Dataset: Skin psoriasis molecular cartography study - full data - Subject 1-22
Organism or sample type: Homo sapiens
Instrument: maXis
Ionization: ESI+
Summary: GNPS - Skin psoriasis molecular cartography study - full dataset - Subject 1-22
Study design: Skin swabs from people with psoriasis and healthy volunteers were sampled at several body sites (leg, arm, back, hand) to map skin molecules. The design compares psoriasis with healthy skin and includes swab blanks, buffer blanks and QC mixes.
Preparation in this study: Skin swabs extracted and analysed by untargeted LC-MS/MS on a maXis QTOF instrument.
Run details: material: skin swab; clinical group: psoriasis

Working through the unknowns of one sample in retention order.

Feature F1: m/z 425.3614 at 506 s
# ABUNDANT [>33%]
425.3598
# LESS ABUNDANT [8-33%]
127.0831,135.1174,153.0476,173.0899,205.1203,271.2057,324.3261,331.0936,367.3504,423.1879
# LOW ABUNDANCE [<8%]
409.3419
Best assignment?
Best ion formula, uncertain: C24H50NaO4+. This ion alone may not settle the call.

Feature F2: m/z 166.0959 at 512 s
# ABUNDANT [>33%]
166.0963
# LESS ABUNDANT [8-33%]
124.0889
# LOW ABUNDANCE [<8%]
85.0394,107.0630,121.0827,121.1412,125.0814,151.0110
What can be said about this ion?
Best ion formula, uncertain: C6H13N3NaO+. A better scan would help confirm this.

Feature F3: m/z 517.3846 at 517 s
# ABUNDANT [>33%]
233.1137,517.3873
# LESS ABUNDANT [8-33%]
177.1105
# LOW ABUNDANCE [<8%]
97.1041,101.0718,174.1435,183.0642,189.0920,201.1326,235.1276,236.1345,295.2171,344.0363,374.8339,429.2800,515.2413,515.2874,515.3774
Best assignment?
Best ion formula, uncertain: C32H53O5+. A better scan would help confirm this.

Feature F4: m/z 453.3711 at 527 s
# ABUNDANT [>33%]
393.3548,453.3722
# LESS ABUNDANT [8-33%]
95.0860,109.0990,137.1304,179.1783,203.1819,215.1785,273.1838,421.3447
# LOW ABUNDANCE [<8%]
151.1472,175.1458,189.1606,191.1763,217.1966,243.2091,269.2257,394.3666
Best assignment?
The ion is C31H49O2+.

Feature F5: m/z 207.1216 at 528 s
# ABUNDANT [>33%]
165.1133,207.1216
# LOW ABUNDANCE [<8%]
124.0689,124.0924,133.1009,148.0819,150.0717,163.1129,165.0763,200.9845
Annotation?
Best ion formula, uncertain: C8H16N4NaO+. This ion alone may not settle the call. Confidence 0.75.
Assigned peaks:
- 165.1133 C8H13N4+ (loss of H3NaO)
- 207.1216 C8H16N4NaO+ (precursor)

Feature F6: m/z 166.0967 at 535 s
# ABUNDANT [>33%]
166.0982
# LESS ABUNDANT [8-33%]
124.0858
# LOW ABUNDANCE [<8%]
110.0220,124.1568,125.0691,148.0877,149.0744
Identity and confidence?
Best ion formula, uncertain: C8H12N3O+. Confidence 0.80.
Assigned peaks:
- 124.0858 C6H10N3+ (loss of C2H2O)
- 148.0877 C8H10N3+ (loss of H2O)
- 166.0982 C8H12N3O+ (precursor)

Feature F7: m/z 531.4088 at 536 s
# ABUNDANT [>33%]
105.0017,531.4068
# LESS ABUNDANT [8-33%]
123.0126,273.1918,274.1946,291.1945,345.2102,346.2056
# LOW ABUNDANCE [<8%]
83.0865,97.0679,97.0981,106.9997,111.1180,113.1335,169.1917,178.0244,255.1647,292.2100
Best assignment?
The ion is C30H59O5S+. A better scan would help confirm this.

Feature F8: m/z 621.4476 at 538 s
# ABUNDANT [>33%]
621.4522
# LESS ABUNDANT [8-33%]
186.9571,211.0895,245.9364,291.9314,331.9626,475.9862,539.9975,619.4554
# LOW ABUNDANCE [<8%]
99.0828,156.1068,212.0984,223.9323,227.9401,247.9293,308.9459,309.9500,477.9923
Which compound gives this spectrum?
Best ion formula, uncertain: C38H62NaO5+. This ion alone may not settle the call.
